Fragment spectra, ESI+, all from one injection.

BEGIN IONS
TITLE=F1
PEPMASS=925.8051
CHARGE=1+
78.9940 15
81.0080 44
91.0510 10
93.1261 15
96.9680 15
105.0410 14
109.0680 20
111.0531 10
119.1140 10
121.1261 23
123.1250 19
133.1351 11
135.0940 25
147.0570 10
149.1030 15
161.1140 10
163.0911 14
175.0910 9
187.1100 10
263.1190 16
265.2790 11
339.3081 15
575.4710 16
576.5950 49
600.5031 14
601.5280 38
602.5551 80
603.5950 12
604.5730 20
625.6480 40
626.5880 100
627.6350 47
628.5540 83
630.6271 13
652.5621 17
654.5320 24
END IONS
The ion is C59H106NO6+. The selected precursor is its M+1 isotope peak. Eluted at 2475 s.

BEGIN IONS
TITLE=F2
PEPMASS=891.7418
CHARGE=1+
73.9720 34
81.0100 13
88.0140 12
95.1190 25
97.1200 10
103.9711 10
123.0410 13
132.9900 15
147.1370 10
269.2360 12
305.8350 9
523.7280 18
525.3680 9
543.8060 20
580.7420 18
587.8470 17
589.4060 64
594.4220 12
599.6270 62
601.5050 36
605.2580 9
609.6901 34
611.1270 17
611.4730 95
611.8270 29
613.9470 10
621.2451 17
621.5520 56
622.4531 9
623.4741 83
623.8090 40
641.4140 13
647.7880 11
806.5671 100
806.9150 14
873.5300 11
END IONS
Best ion formula, uncertain: C56H100NaO6+. Another ion of the same compound would help confirm this. Eluted at 2476 s.

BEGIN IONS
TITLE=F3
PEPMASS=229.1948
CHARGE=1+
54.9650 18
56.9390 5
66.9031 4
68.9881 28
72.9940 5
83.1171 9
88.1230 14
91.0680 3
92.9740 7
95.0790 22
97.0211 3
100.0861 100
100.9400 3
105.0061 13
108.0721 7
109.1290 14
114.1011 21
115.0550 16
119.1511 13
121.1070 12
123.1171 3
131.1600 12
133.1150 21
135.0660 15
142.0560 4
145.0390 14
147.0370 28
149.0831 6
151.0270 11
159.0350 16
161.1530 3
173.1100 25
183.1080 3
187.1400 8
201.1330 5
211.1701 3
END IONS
No annotation. Eluted at 2480 s.

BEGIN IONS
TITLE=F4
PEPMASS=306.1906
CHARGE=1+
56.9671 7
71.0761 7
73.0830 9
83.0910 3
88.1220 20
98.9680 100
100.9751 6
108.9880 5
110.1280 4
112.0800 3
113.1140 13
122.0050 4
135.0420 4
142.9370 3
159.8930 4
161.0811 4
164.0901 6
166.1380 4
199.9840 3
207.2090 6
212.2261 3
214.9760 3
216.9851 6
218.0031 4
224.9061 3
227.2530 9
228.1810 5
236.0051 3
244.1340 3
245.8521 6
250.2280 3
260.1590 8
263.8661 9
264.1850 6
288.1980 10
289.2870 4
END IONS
Best ion formula, uncertain: C14H28NO6+. A better scan would help confirm this. Some main peaks are unassigned, so the spectrum may be mixed. Eluted at 2473 s.

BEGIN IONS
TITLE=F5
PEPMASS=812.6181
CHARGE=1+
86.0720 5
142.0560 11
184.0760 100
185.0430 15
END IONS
Ion C46H87NO8P+, likely [M+H]+ of C46H86NO8P; structure open. (p = 0.75). Eluted at 2480 s.
Peak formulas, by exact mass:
m/z 185.0430 C8H9O5+
m/z 184.0760 C12H10NO+

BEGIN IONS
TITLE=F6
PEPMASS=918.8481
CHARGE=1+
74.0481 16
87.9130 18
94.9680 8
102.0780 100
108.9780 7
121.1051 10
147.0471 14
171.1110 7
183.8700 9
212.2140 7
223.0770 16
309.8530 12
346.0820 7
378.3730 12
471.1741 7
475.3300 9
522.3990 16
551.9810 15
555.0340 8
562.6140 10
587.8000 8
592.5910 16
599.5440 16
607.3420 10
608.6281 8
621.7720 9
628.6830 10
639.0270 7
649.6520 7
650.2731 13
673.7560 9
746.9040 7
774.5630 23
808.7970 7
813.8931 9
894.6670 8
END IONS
Best ion formula, uncertain: C58H112NO6+. Some main peaks are unassigned, so the spectrum may be mixed. Eluted at 2474 s.

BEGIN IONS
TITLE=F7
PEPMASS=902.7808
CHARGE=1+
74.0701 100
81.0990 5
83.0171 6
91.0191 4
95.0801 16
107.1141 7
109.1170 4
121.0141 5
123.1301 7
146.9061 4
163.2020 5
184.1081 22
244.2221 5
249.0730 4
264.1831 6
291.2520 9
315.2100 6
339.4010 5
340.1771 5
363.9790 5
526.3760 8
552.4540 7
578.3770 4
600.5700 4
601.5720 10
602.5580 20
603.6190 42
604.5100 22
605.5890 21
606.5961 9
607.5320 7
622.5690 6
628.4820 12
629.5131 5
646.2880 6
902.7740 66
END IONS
Best ion formula, uncertain: C56H104NO7+. Another ion of the same compound would help confirm this. Eluted at 2474 s.

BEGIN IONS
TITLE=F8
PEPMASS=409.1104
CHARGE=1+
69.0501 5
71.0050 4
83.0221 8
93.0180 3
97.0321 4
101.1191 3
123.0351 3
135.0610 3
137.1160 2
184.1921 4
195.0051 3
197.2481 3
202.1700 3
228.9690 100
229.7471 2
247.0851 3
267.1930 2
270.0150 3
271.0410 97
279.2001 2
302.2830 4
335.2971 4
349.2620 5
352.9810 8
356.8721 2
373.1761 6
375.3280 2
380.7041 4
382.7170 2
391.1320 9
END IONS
Best ion formula, uncertain: C17H22NaO10+. Eluted at 2474 s.

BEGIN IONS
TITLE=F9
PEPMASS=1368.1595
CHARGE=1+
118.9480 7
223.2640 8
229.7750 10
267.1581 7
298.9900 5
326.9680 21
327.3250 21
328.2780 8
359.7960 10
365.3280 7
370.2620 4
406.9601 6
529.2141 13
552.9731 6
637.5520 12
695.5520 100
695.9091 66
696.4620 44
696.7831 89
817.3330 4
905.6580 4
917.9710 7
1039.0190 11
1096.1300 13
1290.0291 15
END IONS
Best ion formula, uncertain: C94H152NaO4+. Another ion of the same compound would help confirm this. Some main peaks are unassigned, so the spectrum may be mixed. Eluted at 2478 s.

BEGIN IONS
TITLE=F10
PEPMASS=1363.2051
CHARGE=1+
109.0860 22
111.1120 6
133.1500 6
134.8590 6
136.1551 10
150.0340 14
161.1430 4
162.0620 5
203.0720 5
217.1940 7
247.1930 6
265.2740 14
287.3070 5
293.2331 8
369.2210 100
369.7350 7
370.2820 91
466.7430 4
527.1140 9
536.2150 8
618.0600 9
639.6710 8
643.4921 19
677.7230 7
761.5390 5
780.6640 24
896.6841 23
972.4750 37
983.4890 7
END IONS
Best ion formula, uncertain: C94H156NO4+. Another ion of the same compound would help confirm this. Some main peaks are unassigned, so the spectrum may be mixed. Eluted at 2478 s.

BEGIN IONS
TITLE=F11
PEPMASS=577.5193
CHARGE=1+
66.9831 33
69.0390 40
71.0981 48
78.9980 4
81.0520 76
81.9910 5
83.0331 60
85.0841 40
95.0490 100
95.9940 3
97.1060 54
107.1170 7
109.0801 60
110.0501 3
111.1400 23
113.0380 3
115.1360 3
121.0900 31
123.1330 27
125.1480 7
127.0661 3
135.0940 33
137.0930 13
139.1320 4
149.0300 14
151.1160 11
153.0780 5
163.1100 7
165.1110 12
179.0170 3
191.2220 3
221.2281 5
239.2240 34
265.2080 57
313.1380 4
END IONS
Best ion formula, uncertain: C37H69O4+. Eluted at 2476 s.

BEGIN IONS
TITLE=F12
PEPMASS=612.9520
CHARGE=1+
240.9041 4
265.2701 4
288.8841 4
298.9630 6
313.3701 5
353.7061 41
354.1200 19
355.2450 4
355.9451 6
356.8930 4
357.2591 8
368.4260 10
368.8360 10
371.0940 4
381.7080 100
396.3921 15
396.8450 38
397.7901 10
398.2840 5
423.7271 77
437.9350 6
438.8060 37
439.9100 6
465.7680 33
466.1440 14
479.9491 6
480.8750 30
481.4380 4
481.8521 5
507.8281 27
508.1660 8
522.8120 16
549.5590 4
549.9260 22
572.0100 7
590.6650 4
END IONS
Likely inorganic or metal-containing ion. (p = 0.65). Eluted at 2476 s.

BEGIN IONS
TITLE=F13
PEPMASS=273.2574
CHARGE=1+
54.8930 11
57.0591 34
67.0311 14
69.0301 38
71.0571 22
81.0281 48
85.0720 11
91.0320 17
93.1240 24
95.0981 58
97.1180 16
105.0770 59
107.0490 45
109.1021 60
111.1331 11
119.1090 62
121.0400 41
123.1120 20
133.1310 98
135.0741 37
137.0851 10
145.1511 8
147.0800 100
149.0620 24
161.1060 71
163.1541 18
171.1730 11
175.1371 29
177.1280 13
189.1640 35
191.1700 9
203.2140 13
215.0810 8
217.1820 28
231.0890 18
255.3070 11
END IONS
The ion is C20H33+. A better scan would help confirm this. Some main peaks are unassigned, so the spectrum may be mixed. Eluted at 2479 s.

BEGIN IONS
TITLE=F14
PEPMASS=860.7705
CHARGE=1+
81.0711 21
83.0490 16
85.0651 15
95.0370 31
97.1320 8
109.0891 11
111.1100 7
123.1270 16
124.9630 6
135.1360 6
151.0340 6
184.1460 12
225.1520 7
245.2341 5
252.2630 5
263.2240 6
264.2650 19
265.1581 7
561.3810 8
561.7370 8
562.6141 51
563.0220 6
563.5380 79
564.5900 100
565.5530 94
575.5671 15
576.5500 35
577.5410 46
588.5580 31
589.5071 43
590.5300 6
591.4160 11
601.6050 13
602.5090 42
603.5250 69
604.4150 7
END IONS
Best ion formula, uncertain: C54H102NO6+. Eluted at 2479 s.

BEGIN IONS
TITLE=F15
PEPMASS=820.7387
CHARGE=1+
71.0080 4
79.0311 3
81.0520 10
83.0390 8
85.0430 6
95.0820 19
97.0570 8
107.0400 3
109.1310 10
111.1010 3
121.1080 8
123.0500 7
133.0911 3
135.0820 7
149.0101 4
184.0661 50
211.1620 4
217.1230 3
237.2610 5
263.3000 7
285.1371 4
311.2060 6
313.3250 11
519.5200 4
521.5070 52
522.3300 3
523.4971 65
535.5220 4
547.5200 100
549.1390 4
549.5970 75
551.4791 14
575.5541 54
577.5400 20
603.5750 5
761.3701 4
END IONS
Best ion formula, uncertain: C51H98NO6+. Eluted at 2480 s.

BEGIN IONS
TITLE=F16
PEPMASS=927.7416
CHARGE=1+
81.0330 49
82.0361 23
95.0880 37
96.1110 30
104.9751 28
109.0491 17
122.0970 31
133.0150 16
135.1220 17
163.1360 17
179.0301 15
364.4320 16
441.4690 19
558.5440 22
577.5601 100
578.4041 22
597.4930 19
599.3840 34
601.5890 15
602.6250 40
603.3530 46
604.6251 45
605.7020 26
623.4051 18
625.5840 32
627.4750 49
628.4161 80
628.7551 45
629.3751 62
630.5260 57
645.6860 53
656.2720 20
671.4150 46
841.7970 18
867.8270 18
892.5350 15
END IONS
Best ion formula, uncertain: C59H100NaO6+. A better scan would help confirm this. Eluted at 2478 s.

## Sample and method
Organism or sample type: Homo sapiens
MS platform: Orbitrap Eclipse
Method: MS/MS in quadrupole linear ion trap
Material: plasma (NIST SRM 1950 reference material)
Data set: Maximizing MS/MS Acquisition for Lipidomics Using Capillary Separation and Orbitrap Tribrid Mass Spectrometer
